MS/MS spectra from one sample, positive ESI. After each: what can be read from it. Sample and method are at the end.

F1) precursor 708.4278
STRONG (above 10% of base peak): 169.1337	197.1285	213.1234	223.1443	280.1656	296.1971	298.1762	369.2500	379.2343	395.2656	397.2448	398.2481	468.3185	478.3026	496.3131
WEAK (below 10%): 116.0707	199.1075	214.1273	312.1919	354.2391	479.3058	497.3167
Likely CC(C)C(NC(=O)C(NC(=O)C1CCCN1C(=O)C(N)C(C)O)C(C)C)C(=O)NC(C(=O)N1CCCC1C(=O)N1CCCC1C(=O)O)C(C)C or a close isomer (C34H57N7O9, [M+H]+). Likely class: Polypeptides. RT = 2.7 min.
Ranked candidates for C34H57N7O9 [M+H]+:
- CC(C)C(NC(=O)C(NC(=O)C1CCCN1C(=O)C(N)C(C)O)C(C)C)C(=O)NC(C(=O)N1CCCC1C(=O)N1CCCC1C(=O)O)C(C)C: 0.80
- none of these: 0.20
Peaks:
- 116.0707 C5H10NO2+
- 169.1337 C9H17N2O+
- 197.1285 C10H17N2O2+
- 199.1075 C9H15N2O3+
- 213.1234 C10H17N2O3+
- 223.1443 C12H19N2O2+
- 280.1656 C14H22N3O3+
- 296.1971 C15H26N3O3+
- 298.1762 C14H24N3O4+
- 312.1919 C15H26N3O4+
- 496.3131 C24H42N5O6+

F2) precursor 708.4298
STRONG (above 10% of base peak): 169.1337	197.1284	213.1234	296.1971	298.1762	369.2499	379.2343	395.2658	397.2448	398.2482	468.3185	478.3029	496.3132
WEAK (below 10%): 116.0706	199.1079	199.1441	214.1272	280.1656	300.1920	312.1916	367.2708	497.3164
Likely CC(C)C(NC(=O)C(NC(=O)C1CCCN1C(=O)C(N)C(C)O)C(C)C)C(=O)NC(C(=O)N1CCCC1C(=O)N1CCCC1C(=O)O)C(C)C or a close isomer (C34H57N7O9, [M+H]+). Likely class: Polypeptides. RT = 2.8 min.
Ranked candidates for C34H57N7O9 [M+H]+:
- CC(C)C(NC(=O)C(NC(=O)C1CCCN1C(=O)C(N)C(C)O)C(C)C)C(=O)NC(C(=O)N1CCCC1C(=O)N1CCCC1C(=O)O)C(C)C: 0.80
- none of these: 0.20
Peaks:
- 116.0706 C5H10NO2+
- 169.1337 C9H17N2O+
- 197.1284 C10H17N2O2+
- 199.1079 C9H15N2O3+
- 199.1441 C10H19N2O2+
- 213.1234 C10H17N2O3+
- 280.1656 C14H22N3O3+
- 296.1971 C15H26N3O3+
- 298.1762 C14H24N3O4+
- 300.1920 C14H26N3O4+
- 312.1916 C15H26N3O4+
- 496.3132 C24H42N5O6+

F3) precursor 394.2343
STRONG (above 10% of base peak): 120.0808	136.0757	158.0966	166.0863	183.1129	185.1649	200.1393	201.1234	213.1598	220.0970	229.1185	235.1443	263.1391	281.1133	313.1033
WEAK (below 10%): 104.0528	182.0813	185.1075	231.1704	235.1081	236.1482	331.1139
Tentatively Leu-Tyr-Val, CC(C)CC(N)C(=O)NC(Cc1ccc(O)cc1)C(=O)NC(C(=O)O)C(C)C or a related isomer (C20H31N3O5, [M+H]+). RT = 2.8 min.
Peaks:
- 136.0757 C8H10NO+
- 158.0966 C11H12N+
- 166.0863 C9H12NO2+
- 182.0813 C9H12NO3+
- 183.1129 C9H15N2O2+
- 185.1075 C12H13N2+
- 185.1649 C10H21N2O+
- 200.1393 C9H18N3O2+
- 201.1234 C9H17N2O3+
- 213.1598 C11H21N2O2+
- 220.0970 C12H14NO3+
- 229.1185 C10H17N2O4+
- 231.1704 C11H23N2O3+
- 235.1081 C12H15N2O3+
- 235.1443 C13H19N2O2+
- 263.1391 C14H19N2O3+
- 281.1133 C13H17N2O5+

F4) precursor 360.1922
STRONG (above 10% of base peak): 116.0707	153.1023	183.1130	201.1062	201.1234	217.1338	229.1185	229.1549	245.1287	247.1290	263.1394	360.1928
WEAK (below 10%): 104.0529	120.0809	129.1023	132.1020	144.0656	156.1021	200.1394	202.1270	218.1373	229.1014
Probably not a sample metabolite as such: calcium adduct ion, CaC15H32N2O5+. RT = 2.5 min

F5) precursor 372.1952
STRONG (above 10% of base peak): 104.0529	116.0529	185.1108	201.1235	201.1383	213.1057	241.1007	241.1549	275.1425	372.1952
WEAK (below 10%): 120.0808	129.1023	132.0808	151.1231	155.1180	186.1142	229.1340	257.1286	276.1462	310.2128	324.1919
Ion C17H30N3O4S+, likely [M+H]+ of C17H29N3O4S; structure open. This scan alone may not settle the call. RT = 2.6 min.
Peaks:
- 104.0529 C4H10NS+
- 116.0529 C5H10NS+
- 151.1231 C9H15N2+
- 155.1180 C8H15N2O+
- 185.1108 C9H17N2S+
- 201.1235 C9H17N2O3+
- 201.1383 C13H17N2+
- 213.1057 C10H17N2OS+
- 229.1340 C14H17N2O+
- 241.1007 C11H17N2O2S+
- 241.1549 C12H21N2O3+
- 257.1286 C15H17N2O2+
- 275.1425 C12H23N2O3S+
- 310.2128 C16H28N3O3+
- 324.1919 C16H26N3O4+
- 372.1952 C17H30N3O4S+ precursor

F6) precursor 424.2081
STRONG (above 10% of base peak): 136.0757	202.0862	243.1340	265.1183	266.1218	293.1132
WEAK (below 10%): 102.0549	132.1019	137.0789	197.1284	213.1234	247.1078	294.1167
Tentatively Tyr-Leu-Glu, CC(C)CC(NC(=O)C(N)Cc1ccc(O)cc1)C(=O)NC(CCC(=O)O)C(=O)O or a related isomer (C20H29N3O7, [M+H]+). RT = 2.4 min.
Peaks:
- 132.1019 C6H14NO2+
- 136.0757 C8H10NO+
- 197.1284 C10H17N2O2+
- 202.0862 C12H12NO2+
- 213.1234 C10H17N2O3+
- 243.1340 C11H19N2O4+
- 247.1078 C13H15N2O3+
- 265.1183 C13H17N2O4+
- 293.1132 C14H17N2O5+

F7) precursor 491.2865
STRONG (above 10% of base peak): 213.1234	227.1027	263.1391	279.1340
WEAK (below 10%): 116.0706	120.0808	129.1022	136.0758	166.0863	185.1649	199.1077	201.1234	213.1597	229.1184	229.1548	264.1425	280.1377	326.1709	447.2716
Ion formula probably C25H39N4O6+. This scan alone may not settle the call. RT = 2.7 min.
Peaks:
- 136.0758 C8H10NO+
- 185.1649 C10H21N2O+
- 199.1077 C9H15N2O3+
- 201.1234 C9H17N2O3+
- 213.1234 C10H17N2O3+
- 213.1597 C11H21N2O2+
- 227.1027 C10H15N2O4+
- 229.1548 C11H21N2O3+
- 263.1391 C14H19N2O3+
- 279.1340 C14H19N2O4+
- 326.1709 C15H24N3O5+

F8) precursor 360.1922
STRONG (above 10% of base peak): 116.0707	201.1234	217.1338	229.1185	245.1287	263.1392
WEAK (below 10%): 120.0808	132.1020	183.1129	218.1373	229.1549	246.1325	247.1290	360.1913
Likely Phe-Pro-Pro, NC(Cc1ccccc1)C(=O)N1CCCC1C(=O)N1CCCC1C(=O)O or a close isomer (C19H25N3O4, [M+H]+). Likely class: Polypeptides. RT = 2.6 min.
Ranked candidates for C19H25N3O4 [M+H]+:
- Phe-Pro-Pro, NC(Cc1ccccc1)C(=O)N1CCCC1C(=O)N1CCCC1C(=O)O: 0.73
- Pro-Phe-Pro, O=C(NC(Cc1ccccc1)C(=O)N1CCCC1C(=O)O)C1CCCN1: 0.06
- none of these: 0.21
Peaks:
- 116.0707 C5H10NO2+
- 132.1020 C6H14NO2+
- 183.1129 C9H15N2O2+
- 201.1234 C9H17N2O3+
- 217.1338 C13H17N2O+
- 229.1185 C10H17N2O4+
- 245.1287 C14H17N2O2+
- 263.1392 C14H19N2O3+
- 360.1913 C19H26N3O4+ precursor

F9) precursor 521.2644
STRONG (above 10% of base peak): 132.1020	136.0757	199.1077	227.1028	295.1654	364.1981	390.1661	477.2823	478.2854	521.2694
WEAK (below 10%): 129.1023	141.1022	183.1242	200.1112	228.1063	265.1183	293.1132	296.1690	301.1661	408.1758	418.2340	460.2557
Fragments with one fitting formula: 141.1022 C7H13N2O+, 136.0757 C8H10NO+, 132.1020 C6H14NO2+. RT = 2.5 min

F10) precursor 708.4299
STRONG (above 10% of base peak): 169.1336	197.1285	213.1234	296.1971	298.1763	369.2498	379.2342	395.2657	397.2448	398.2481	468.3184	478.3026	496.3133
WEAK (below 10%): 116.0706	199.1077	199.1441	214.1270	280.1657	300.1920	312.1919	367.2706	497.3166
Likely CC(C)C(NC(=O)C(NC(=O)C1CCCN1C(=O)C(N)C(C)O)C(C)C)C(=O)NC(C(=O)N1CCCC1C(=O)N1CCCC1C(=O)O)C(C)C or a close isomer (C34H57N7O9, [M+H]+). RT = 2.6 min.
Ranked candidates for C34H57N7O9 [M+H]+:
- CC(C)C(NC(=O)C(NC(=O)C1CCCN1C(=O)C(N)C(C)O)C(C)C)C(=O)NC(C(=O)N1CCCC1C(=O)N1CCCC1C(=O)O)C(C)C: 0.80
- none of these: 0.20
Peaks:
- 116.0706 C5H10NO2+
- 169.1336 C9H17N2O+
- 197.1285 C10H17N2O2+
- 199.1077 C9H15N2O3+
- 199.1441 C10H19N2O2+
- 213.1234 C10H17N2O3+
- 280.1657 C14H22N3O3+
- 296.1971 C15H26N3O3+
- 298.1763 C14H24N3O4+
- 300.1920 C14H26N3O4+
- 312.1919 C15H26N3O4+
- 496.3133 C24H42N5O6+

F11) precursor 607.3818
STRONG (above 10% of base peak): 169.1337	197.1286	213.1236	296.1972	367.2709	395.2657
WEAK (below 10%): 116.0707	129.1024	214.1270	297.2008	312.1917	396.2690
Tentatively CC(C)C(NC(=O)C1CCCN1)C(=O)NC(C(=O)NC(C(=O)N1CCCC1C(=O)N1CCCC1C(=O)O)C(C)C)C(C)C or a related isomer (C30H50N6O7, [M+H]+). Likely class: Polypeptides. RT = 2.5 min.
Ranked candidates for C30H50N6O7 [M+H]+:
- CC(C)C(NC(=O)C1CCCN1)C(=O)NC(C(=O)NC(C(=O)N1CCCC1C(=O)N1CCCC1C(=O)O)C(C)C)C(C)C: 0.65
- CC(C)C(N)C(=O)N1CCCC1C(=O)NC(C(=O)NC(C(=O)N1CCCC1C(=O)N1CCCC1C(=O)O)C(C)C)C(C)C (in silico): 0.04
- none of these: 0.31
Peaks:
- 116.0707 C5H10NO2+
- 169.1337 C9H17N2O+
- 197.1286 C10H17N2O2+
- 213.1236 C10H17N2O3+
- 296.1972 C15H26N3O3+
- 367.2709 C19H35N4O3+
- 395.2657 C20H35N4O4+

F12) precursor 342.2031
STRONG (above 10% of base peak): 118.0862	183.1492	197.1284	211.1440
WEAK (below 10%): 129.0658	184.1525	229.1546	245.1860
Ion formula probably C16H28N3O5+. Another ion of the same compound would help confirm this. RT = 2.7 min.
Peaks:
- 118.0862 C5H12NO2+
- 129.0658 C5H9N2O2+
- 183.1492 C10H19N2O+
- 197.1284 C10H17N2O2+
- 211.1440 C11H19N2O2+
- 229.1546 C11H21N2O3+
- 245.1860 C12H25N2O3+

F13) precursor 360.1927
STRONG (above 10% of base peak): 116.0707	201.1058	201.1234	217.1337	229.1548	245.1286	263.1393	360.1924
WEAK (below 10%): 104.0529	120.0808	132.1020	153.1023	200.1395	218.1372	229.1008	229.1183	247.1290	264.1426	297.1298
Probably not a sample metabolite as such: calcium adduct ion, CaC15H32N2O5+. RT = 2.4 min

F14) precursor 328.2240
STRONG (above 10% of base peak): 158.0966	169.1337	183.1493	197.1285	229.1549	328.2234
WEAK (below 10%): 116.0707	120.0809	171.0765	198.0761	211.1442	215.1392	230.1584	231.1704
Ion C16H30N3O4+, likely [M+H]+ of C16H29N3O4; structure open. Likely class: Carboxylic acids and derivatives. RT = 2.6 min.
Ranked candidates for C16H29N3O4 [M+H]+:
- Diprotin B, CC(C)CC(NC(=O)C1CCCN1C(=O)C(N)C(C)C)C(=O)O: 0.19
- CCC(C)C(NC(=O)C1CCCN1C(=O)C(N)C(C)C)C(=O)O: 0.09
- none of these: 0.72
Peaks:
- 158.0966 C11H12N+
- 169.1337 C9H17N2O+
- 171.0765 C7H11N2O3+
- 183.1493 C10H19N2O+
- 197.1285 C10H17N2O2+
- 211.1442 C11H19N2O2+
- 229.1549 C11H21N2O3+
- 231.1704 C11H23N2O3+
- 328.2234 C16H30N3O4+ precursor

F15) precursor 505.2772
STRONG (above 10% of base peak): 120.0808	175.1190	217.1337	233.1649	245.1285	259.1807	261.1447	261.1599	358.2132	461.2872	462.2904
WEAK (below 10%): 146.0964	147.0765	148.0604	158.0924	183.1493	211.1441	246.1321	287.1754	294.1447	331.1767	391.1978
Ion formula probably C24H37N6O6+. RT = 2.7 min.
Peaks:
- 146.0964 C10H12N+
- 147.0765 C5H11N2O3+
- 148.0604 C5H10NO4+
- 158.0924 C6H12N3O2+
- 175.1190 C6H15N4O2+
- 183.1493 C10H19N2O+
- 211.1441 C11H19N2O2+
- 217.1337 C13H17N2O+
- 233.1649 C14H21N2O+
- 245.1285 C14H17N2O2+
- 259.1807 C16H23N2O+
- 261.1447 C11H21N2O5+
- 261.1599 C15H21N2O2+
- 287.1754 C17H23N2O2+
- 294.1447 C14H20N3O4+
- 331.1767 C17H23N4O3+
- 358.2132 C20H28N3O3+
- 391.1978 C19H27N4O5+
- 461.2872 C23H37N6O4+

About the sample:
Sample origin: Mycolicibacterium sp. BK607
Acquired on: Q Exactive
Study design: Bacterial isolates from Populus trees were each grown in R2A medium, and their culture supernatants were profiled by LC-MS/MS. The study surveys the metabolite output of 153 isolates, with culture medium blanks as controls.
Sample: material: culture supernatant; medium: R2A; extract: methanol-water (1:1); strain: Mycolicibacterium sp. BK607; method: C18 reverse phase, positive mode, Q Exactive
Dataset: Populus trees 153 microbial isolates
Tags: Populus tree, Plant-microbiome
Repository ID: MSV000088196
